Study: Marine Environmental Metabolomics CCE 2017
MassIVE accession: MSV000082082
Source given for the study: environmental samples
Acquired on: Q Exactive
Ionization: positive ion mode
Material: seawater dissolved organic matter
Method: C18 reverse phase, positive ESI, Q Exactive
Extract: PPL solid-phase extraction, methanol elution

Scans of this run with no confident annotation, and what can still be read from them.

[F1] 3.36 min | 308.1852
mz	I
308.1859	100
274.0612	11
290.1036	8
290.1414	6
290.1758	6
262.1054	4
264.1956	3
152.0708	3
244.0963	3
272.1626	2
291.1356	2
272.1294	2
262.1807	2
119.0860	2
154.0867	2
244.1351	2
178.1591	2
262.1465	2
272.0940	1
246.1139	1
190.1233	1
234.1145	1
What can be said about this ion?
Small ions: 154.0867 C8H12NO2+, 152.0708 C8H10NO2+, 119.0860 C9H11+. Formula: undetermined. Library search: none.

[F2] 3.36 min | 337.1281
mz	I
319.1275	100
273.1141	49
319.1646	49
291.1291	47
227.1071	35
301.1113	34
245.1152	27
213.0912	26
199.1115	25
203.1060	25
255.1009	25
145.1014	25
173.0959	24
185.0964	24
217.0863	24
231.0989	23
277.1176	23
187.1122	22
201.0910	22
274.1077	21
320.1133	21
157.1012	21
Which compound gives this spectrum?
Formula: undetermined. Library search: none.

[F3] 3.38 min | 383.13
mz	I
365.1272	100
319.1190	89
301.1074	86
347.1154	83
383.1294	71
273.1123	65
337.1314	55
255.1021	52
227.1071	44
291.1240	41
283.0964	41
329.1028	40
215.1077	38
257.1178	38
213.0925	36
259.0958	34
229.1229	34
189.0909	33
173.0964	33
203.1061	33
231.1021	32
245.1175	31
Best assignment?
Probably not a sample metabolite as such: calcium adduct ion, CaC18H28O4Cl+.

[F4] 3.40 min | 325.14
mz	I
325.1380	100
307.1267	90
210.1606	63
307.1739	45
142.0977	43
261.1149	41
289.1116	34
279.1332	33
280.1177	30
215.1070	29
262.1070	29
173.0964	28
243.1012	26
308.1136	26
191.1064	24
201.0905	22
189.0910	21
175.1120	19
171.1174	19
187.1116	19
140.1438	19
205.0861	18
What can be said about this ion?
Small ions: 171.1174 C13H15+, 142.0977 C6H12N3O+, 140.1438 C9H18N+. Formula: undetermined. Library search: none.

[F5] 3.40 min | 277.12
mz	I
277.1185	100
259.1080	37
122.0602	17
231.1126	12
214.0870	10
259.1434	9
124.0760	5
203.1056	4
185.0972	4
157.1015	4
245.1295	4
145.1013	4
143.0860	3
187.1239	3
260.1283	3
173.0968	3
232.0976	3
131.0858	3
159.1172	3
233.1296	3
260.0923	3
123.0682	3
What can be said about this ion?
Small ions: 159.1172 C12H15+, 143.0860 C11H11+, 131.0858 C10H11+, 124.0760 C7H10NO+, 122.0602 C7H8NO+. Formula: undetermined. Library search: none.

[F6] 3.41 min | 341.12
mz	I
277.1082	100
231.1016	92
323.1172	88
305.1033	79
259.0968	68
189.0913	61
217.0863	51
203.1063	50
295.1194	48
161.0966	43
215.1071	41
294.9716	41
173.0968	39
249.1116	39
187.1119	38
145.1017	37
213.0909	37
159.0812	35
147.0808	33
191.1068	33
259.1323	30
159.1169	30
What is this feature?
Probably not a sample metabolite as such: calcium adduct ion, CaC14H25N2O3S+.

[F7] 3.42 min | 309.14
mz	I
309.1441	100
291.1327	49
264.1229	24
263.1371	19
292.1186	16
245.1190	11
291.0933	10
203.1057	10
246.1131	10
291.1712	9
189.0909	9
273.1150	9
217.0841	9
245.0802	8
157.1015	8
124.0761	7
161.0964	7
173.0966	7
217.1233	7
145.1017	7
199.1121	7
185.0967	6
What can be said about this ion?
Probably not a sample metabolite as such: calcium adduct ion, CaC10H27N3O3S+.

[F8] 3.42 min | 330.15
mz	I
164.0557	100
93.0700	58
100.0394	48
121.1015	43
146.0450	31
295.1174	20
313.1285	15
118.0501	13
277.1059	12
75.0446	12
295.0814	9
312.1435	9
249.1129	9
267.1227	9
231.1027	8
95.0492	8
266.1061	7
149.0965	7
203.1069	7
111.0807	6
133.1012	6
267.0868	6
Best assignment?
Small ions: 149.0965 C10H13O+, 146.0450 C5H8NO4+, 133.1012 C10H13+, 121.1015 C9H13+, 118.0501 C4H8NO3+, 111.0807 C7H11O+, 100.0394 C4H6NO2+, 95.0492 C6H7O+, 93.0700 C7H9+, 75.0446 C3H7O2+. Formula: undetermined. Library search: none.

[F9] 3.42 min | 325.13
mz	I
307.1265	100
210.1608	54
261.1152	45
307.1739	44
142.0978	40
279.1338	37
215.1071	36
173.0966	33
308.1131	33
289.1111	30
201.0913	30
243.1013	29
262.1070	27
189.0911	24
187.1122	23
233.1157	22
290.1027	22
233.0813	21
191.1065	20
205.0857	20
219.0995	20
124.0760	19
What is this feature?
Small ions: 142.0978 C6H12N3O+, 124.0760 C7H10NO+. Formula: undetermined. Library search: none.

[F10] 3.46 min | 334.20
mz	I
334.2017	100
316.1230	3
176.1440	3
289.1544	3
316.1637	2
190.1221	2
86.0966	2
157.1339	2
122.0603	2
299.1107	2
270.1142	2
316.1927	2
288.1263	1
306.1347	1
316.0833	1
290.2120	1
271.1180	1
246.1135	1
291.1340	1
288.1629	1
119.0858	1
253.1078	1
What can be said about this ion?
Small ions: 157.1339 C8H17N2O+, 122.0603 C7H8NO+, 119.0858 C9H11+, 86.0966 C5H12N+. Formula: undetermined. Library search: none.

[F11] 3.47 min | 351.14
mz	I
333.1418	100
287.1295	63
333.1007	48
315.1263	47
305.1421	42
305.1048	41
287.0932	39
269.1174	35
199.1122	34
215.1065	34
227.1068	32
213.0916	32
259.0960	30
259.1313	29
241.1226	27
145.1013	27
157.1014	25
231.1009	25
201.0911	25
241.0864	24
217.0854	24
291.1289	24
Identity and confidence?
Probably not a sample metabolite as such: calcium adduct ion, CaC18H28O2Cl+.

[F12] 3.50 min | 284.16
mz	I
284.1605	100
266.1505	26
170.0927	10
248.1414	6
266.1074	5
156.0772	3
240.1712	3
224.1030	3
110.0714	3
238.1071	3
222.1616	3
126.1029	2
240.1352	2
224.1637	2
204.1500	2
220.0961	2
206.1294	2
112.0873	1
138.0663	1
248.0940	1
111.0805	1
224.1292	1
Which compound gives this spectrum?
Small ions: 170.0927 C7H12N3O2+, 138.0663 C6H8N3O+, 126.1029 C6H12N3+, 111.0805 C7H11O+, 110.0714 C5H8N3+. Formula: undetermined. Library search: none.

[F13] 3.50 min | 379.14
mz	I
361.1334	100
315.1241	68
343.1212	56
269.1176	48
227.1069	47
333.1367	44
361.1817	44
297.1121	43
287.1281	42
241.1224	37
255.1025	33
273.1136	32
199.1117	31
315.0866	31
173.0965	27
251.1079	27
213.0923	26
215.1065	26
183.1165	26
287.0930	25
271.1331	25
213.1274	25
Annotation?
Formula: undetermined. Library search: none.

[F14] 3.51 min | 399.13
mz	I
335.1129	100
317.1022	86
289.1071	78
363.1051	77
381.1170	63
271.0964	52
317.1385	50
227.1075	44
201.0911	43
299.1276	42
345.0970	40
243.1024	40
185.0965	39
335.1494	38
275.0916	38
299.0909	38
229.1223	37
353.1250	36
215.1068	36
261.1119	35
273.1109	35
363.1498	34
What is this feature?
Probably not a sample metabolite as such: calcium adduct ion, CaC15H28O8Na+.

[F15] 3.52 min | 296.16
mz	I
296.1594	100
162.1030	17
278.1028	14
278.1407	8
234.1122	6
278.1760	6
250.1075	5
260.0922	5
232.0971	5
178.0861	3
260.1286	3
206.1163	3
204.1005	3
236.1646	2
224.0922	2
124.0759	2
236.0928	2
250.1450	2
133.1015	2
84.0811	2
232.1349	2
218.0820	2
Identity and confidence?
Small ions: 162.1030 C9H12N3+, 133.1015 C10H13+, 124.0759 C7H10NO+, 84.0811 C5H10N+. Formula: undetermined. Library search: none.
